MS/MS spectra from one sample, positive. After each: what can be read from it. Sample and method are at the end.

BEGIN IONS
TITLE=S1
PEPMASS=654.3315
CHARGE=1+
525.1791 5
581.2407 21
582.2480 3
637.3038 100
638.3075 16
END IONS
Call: Ion formula probably C33H54NO8P2+. This spectrum alone may not be enough to confirm it. tR 127.0 min.
Chance of each structure for C33H50O8P2 [M+NH4]+: CC(C)(C)c1ccc(OP2(=O)OCC3(CO2)COP(=O)(Oc2ccc(C(C)(C)C)cc2C(C)(C)C)OC3)c(C(C)(C)C)c1 0.30 | not listed 0.70
Assigned peaks: 525.1791 C25H35O8P2+ | 581.2407 C29H43O8P2+ loss of C4H11N | 637.3038 C33H51O8P2+ loss of NH3

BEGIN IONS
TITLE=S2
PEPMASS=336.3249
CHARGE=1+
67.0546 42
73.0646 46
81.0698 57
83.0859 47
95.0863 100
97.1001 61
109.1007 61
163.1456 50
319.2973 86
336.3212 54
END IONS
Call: Neutral losses: NH3 to 319.2973. Candidate ion formulas, none certain: C22H42NO+ (68% of fragment height). Top candidate: [M+H]+ of C22H41NO. Assuming C22H42NO+: main product ions: 319.2973 C22H39O+, 109.1007 C8H13+, 97.1001 C7H13+, 95.0863 C7H11+, 83.0859 C6H11+, 81.0698 C6H9+, 73.0646 C4H9O+, 67.0546 C5H7+. tR 128.7 min.

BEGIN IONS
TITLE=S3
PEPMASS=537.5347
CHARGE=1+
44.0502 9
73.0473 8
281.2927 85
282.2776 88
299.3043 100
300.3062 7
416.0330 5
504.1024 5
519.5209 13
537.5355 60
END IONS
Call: [M+H]+ of C34H68N2O2; a weak lead is N-[2-(hexadecanoylamino)ethyl]hexadecanamide, CCCCCCCCCCCCCCCC(=O)NCCNC(=O)CCCCCCCCCCCCCCC or something close to it. Likely class: Fatty Acyls. tR 127.3 min.
Chance of each structure for C34H68N2O2 [M+H]+: N-[2-(hexadecanoylamino)ethyl]hexadecanamide, CCCCCCCCCCCCCCCC(=O)NCCNC(=O)CCCCCCCCCCCCCCC 0.63 | not listed 0.37
Assigned peaks: 44.0502 C2H6N+ | 281.2927 C18H37N2+ | 282.2776 C18H36NO+ | 299.3043 C18H39N2O+ | 519.5209 C34H67N2O+ loss of H2O | 537.5355 C34H69N2O2+ (precursor)

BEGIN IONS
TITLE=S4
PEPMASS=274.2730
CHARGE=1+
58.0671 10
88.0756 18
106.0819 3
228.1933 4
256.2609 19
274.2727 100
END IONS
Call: Ion formula probably C16H36NO2+. This spectrum alone may not be enough to confirm it. tR 122.0 min.

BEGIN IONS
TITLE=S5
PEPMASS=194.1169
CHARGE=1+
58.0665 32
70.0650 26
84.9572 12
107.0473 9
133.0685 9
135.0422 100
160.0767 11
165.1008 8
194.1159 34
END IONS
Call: Ion formula C11H16NO2+; adduct and structure open. This scan alone may not settle the call. Some main peaks are unassigned, so the spectrum may be mixed. tR 122.5 min.

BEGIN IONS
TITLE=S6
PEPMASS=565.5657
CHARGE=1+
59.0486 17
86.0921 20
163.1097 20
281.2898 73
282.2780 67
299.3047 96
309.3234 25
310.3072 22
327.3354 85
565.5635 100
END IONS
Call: [M+H]+ of C36H72N2O2; a weak lead is N-[2-(hexadecanoylamino)ethyl]octadecanamide, CCCCCCCCCCCCCCCCCC(=O)NCCNC(=O)CCCCCCCCCCCCCCC or something close to it. This scan alone may not settle the call. tR 128.1 min.
Chance of each structure for C36H72N2O2 [M+H]+: N-[2-(hexadecanoylamino)ethyl]octadecanamide, CCCCCCCCCCCCCCCCCC(=O)NCCNC(=O)CCCCCCCCCCCCCCC 0.69 | not listed 0.31
Assigned peaks: 59.0486 C3H7O+ | 282.2780 C18H36NO+ | 299.3047 C18H39N2O+ | 327.3354 C20H43N2O+ | 565.5635 C36H73N2O2+ (precursor)

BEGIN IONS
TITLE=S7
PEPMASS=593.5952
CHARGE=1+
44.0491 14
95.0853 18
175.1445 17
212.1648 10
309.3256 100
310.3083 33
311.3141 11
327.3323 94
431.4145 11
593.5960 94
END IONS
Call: Ion formula probably C38H77N2O2+. This spectrum alone may not be enough to confirm it. tR 127.7 min.
Chance of each structure for C38H76N2O2 [M+H]+: CCCCCCCCCCCCCCCCCC(=O)NCCNC(=O)CCCCCCCCCCCCCCCCC 0.39 | not listed 0.61
Assigned peaks: 44.0491 C2H6N+ | 95.0853 C7H11+ | 175.1445 C8H19N2O2+ | 212.1648 C12H22NO2+ | 309.3256 C20H41N2+ | 310.3083 C20H40NO+ | 593.5960 C38H77N2O2+ (precursor)

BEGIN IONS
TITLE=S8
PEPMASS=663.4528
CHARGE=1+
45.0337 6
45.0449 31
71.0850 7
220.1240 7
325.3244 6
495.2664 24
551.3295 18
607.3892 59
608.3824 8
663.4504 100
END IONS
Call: C42H64O4P+; most likely C42H63O4P as [M+H]+. No structure assigned. tR 129.0 min.
Chance of each structure for C42H63O4P [M+H]+: Tris(2,4-di-tert-butylphenyl)phosphate, CC(C)(C)c1ccc(OP(=O)(Oc2ccc(C(C)(C)C)cc2C(C)(C)C)Oc2ccc(C(C)(C)C)cc2C(C)(C)C)c(C(C)(C)C)c1 0.17 | not listed 0.83
Assigned peaks: 45.0337 C2H5O+ | 71.0850 C5H11+ | 220.1240 C17H16+• | 495.2664 C30H40O4P+ | 551.3295 C34H48O4P+ | 607.3892 C38H56O4P+ loss of C4H8 | 663.4504 C42H64O4P+ (precursor)

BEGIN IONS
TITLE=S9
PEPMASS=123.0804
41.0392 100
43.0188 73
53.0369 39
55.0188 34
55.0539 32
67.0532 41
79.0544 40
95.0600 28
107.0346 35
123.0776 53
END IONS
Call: Neutral losses: C5H8 to 55.0188. Candidate ion formulas, none certain: C8H11O+ (55% of fragment height). Top candidate: [M+H]+ of C8H10O. Assuming C8H11O+: assigned ions: 79.0544 C6H7+, 67.0532 C5H7+, 55.0539 C4H7+, 55.0188 C3H3O+, 43.0188 C2H3O+, 41.0392 C3H5+. tR 128.5 min.

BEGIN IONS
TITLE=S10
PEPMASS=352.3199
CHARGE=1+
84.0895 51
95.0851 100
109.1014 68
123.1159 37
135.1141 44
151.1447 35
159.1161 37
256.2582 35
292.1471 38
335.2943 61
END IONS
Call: Ion formula C22H42NO2+; adduct and structure open. tR 129.0 min.

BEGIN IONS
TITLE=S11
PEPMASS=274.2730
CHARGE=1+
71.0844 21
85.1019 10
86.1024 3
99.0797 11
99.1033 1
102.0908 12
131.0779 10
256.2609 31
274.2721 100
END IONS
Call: Ion formula C16H36NO2+; adduct and structure open. tR 123.4 min.
Assigned peaks: 71.0844 C5H11+ | 85.1019 C6H13+ | 99.0797 C6H11O+ | 274.2721 C16H36NO2+ (precursor)

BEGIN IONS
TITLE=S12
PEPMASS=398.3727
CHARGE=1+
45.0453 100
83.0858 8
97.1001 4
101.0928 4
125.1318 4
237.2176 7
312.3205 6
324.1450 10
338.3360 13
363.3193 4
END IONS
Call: Small ions: 83.0858 C6H11+. Candidate ion formulas, none certain: C23H48N3O2+ (60% of fragment height). tR 127.1 min.

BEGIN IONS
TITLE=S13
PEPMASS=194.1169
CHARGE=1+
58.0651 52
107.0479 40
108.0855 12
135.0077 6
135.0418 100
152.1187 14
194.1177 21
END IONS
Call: Ion formula probably C11H16NO2+. This spectrum alone may not be enough to confirm it. tR 124.0 min.

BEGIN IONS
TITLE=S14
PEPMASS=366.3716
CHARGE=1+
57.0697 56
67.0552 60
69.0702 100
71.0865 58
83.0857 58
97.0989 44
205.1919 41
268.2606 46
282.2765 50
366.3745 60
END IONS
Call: Ion formula C24H48NO+; adduct and structure open. Some main peaks are unassigned, so the spectrum may be mixed. tR 127.2 min.

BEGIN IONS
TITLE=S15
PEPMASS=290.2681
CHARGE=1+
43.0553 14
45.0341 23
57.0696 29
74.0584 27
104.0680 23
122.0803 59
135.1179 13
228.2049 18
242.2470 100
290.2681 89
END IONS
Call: [M+H]+ of C16H35NO3; a weak lead is N,N-bis(2-hydroxyethyl)dodecan-1-amine oxide, CCCCCCCCCCCC[N+]([O-])(CCO)CCO or something close to it. Likely class: Organonitrogen compounds. tR 127.0 min.
Chance of each structure for C16H35NO3 [M+H]+: N,N-bis(2-hydroxyethyl)dodecan-1-amine oxide, CCCCCCCCCCCC[N+]([O-])(CCO)CCO 0.62 | not listed 0.38
Assigned peaks: 43.0553 C3H7+ | 45.0341 C2H5O+ | 57.0696 C4H9+ | 122.0803 C4H12NO3+ | 135.1179 C10H15+ | 242.2470 C15H32NO+ loss of CH4O2 | 290.2681 C16H36NO3+ (precursor)

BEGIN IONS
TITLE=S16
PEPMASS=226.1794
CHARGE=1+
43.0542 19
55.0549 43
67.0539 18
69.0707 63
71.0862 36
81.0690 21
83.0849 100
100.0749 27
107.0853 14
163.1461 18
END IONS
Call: C13H24NO2+; most likely C13H23NO2 as [M+H]+. No structure assigned. tR 128.6 min.
Assigned peaks: 43.0542 C3H7+ | 55.0549 C4H7+ | 67.0539 C5H7+ | 69.0707 C5H9+ | 71.0862 C5H11+ | 81.0690 C6H9+ | 83.0849 C6H11+ | 100.0749 C5H10NO+ | 107.0853 C8H11+

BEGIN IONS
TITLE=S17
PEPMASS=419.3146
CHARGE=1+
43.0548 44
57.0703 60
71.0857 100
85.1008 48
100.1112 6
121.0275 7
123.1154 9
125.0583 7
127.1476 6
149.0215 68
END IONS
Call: Ion formula probably C26H43O4+. This spectrum alone may not be enough to confirm it. tR 128.8 min.
Assigned peaks: 43.0548 C3H7+ | 57.0703 C4H9+ | 71.0857 C5H11+ | 85.1008 C6H13+ | 121.0275 C7H5O2+ | 127.1476 C9H19+

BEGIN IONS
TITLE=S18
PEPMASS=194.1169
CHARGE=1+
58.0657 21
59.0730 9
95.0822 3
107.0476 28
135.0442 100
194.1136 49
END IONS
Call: Tentatively (4-carboxyphenyl)methyl-trimethylazanium, C[N+](C)(C)Cc1ccc(C(=O)O)cc1 (C11H16NO2, [M]+). tR 125.6 min.
Chance of each structure for C11H16NO2 [M]+: (4-carboxyphenyl)methyl-trimethylazanium, C[N+](C)(C)Cc1ccc(C(=O)O)cc1 0.57 | (3-carboxyphenyl)methyl-trimethylazanium, C[N+](C)(C)Cc1cccc(C(=O)O)c1 0.06 | not listed 0.37
Assigned peaks: 58.0657 C3H8N+ | 135.0442 C8H7O2+ loss of C3H9N

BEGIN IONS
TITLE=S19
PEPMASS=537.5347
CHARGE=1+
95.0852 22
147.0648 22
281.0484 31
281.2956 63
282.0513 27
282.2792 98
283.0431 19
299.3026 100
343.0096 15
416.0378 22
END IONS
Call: C34H69N2O2+; most likely C34H68N2O2 as [M+H]+. No structure assigned. tR 128.9 min.

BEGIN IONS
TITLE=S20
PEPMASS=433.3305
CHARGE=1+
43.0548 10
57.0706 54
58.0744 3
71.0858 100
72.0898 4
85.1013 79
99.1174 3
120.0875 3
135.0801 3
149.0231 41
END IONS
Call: C27H45O4+; most likely C27H44O4 as [M+H]+. No structure assigned. tR 127.2 min.
Chance of each structure for C27H44O4 [M+H]+: CC(C)CCCCCCCOC(=O)c1ccccc1C(=O)OCCCCCCC(C)C 0.14 | 2-O-decyl 1-O-nonyl benzene-1,2-dicarboxylate, CCCCCCCCCCOC(=O)c1ccccc1C(=O)OCCCCCCCCC 0.09 | not listed 0.77
Assigned peaks: 43.0548 C3H7+ | 57.0706 C4H9+ | 71.0858 C5H11+ | 85.1013 C6H13+ | 149.0231 C8H5O3+

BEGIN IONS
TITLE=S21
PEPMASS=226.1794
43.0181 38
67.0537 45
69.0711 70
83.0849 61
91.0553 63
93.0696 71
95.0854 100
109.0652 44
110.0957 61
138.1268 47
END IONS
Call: C13H24NO2+; most likely C13H23NO2 as [M+H]+. No structure assigned. tR 128.0 min.
Assigned peaks: 43.0181 C2H3O+ | 67.0537 C5H7+ | 83.0849 C6H11+ | 91.0553 C7H7+ | 93.0696 C7H9+ | 95.0854 C7H11+ | 109.0652 C7H9O+ | 110.0957 C7H12N+ | 138.1268 C9H16N+ loss of C4H8O2

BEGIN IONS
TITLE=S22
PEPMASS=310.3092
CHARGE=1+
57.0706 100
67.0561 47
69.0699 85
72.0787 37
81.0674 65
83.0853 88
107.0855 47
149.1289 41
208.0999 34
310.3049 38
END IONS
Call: Tentatively the lipid FA 20:1 amide (C20H39NO, [M+H]+). tR 128.1 min.

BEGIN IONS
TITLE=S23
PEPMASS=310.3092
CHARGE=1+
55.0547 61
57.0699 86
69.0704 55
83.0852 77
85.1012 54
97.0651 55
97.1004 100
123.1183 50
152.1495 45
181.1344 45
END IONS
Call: Likely the lipid FA 20:1 amide (C20H39NO, [M+H]+). tR 128.6 min.
Assigned peaks: 55.0547 C4H7+ | 57.0699 C4H9+ | 69.0704 C5H9+ | 83.0852 C6H11+ | 85.1012 C6H13+ | 97.0651 C6H9O+ | 97.1004 C7H13+

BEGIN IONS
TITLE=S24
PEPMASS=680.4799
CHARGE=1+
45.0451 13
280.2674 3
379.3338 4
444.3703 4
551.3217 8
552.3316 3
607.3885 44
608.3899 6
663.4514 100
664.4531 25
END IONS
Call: Ion formula probably C42H67NO4P+. This spectrum alone may not be enough to confirm it. tR 127.3 min.
Assigned peaks: 607.3885 C38H56O4P+ loss of C4H11N | 663.4514 C42H64O4P+ loss of NH3

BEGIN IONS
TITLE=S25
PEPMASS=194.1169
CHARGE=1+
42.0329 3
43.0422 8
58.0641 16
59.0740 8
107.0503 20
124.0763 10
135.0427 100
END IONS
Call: Ion formula C11H16NO2+; adduct and structure open. tR 126.1 min.

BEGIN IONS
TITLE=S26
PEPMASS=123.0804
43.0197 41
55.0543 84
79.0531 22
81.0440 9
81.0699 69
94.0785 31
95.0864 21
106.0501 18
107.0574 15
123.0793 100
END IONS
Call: C8H11O+; most likely C8H10O as [M+H]+. No structure assigned. tR 129.1 min.
Chance of each structure for C8H10O [M+H]+: bicyclo[4.2.0]oct-2-en-7-one, O=C1CC2C=CCCC12 0.14 | 1-methylbicyclo[3.2.0]hept-2-en-6-one, CC12C=CCC1C(=O)C2 0.05 | 3-methylbicyclo[3.2.0]hept-3-en-6-one, CC1=CC2C(=O)CC2C1 0.05 | not listed 0.76
Assigned peaks: 55.0543 C4H7+ loss of C4H4O | 79.0531 C6H7+ loss of C2H4O | 81.0699 C6H9+ loss of C2H2O | 95.0864 C7H11+ loss of CO | 123.0793 C8H11O+ (precursor)

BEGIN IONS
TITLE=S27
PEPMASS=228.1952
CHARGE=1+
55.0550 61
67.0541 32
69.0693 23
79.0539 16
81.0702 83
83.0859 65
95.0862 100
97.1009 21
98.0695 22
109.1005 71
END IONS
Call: C13H26NO2+; most likely C13H25NO2 as [M+H]+. No structure assigned. tR 129.1 min.
Assigned peaks: 55.0550 C4H7+ | 67.0541 C5H7+ | 69.0693 C5H9+ | 79.0539 C6H7+ | 81.0702 C6H9+ | 83.0859 C6H11+ | 95.0862 C7H11+ | 97.1009 C7H13+ | 109.1005 C8H13+

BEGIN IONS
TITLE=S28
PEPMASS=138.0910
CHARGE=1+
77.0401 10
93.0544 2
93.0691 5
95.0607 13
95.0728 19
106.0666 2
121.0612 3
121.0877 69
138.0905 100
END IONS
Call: C8H12NO+; most likely C8H11NO as [M+H]+. No structure assigned. tR 128.3 min.
Chance of each structure: 2,4,6-Trimethylpyridine 1-oxide, Cc1cc(C)[n+]([O-])c(C)c1 as [M+H]+ 0.25 | 1-hydroxy-2,4,5-trimethylpyridin-1-ium, Cc1cc(C)[n+](O)cc1C as [M]+ 0.13 | 1-hydroxy-2,3,6-trimethylpyridin-1-ium, Cc1ccc(C)[n+](O)c1C as [M]+ 0.09 | 1-hydroxy-2,3,4-trimethylpyridin-1-ium, Cc1cc[n+](O)c(C)c1C as [M]+ 0.07 | 2,3,5-trimethyl-1-oxidopyridin-1-ium, Cc1cc(C)c(C)[n+]([O-])c1 as [M+H]+ 0.04 | not listed 0.42
Assigned peaks: 93.0691 C7H9+ loss of CH3NO | 121.0877 C8H11N+• | 138.0905 C8H12NO+ (precursor)

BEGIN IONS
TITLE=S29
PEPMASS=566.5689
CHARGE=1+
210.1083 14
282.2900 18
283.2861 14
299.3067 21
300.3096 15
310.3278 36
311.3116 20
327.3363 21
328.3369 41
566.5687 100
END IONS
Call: Ion formula C36H73N2O2+; adduct and structure open. The selected precursor is its M+1 isotope peak. tR 127.5 min.

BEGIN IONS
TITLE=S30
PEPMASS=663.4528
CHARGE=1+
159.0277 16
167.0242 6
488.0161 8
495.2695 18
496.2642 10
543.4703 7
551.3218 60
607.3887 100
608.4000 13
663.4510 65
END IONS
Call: [M+H]+ of C42H63O4P; a weak lead is Tris(2,4-di-tert-butylphenyl)phosphate, CC(C)(C)c1ccc(OP(=O)(Oc2ccc(C(C)(C)C)cc2C(C)(C)C)Oc2ccc(C(C)(C)C)cc2C(C)(C)C)c(C(C)(C)C)c1 or something close to it. This scan alone may not settle the call. tR 127.8 min.
Chance of each structure for C42H63O4P [M+H]+: Tris(2,4-di-tert-butylphenyl)phosphate, CC(C)(C)c1ccc(OP(=O)(Oc2ccc(C(C)(C)C)cc2C(C)(C)C)Oc2ccc(C(C)(C)C)cc2C(C)(C)C)c(C(C)(C)C)c1 0.19 | not listed 0.81
Assigned peaks: 607.3887 C38H56O4P+ loss of C4H8 | 608.4000 C38H57O4P+• | 663.4510 C42H64O4P+ (precursor)

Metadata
Source: Homo sapiens
Instrument: 6545 Q-TOF LC/MS
Project: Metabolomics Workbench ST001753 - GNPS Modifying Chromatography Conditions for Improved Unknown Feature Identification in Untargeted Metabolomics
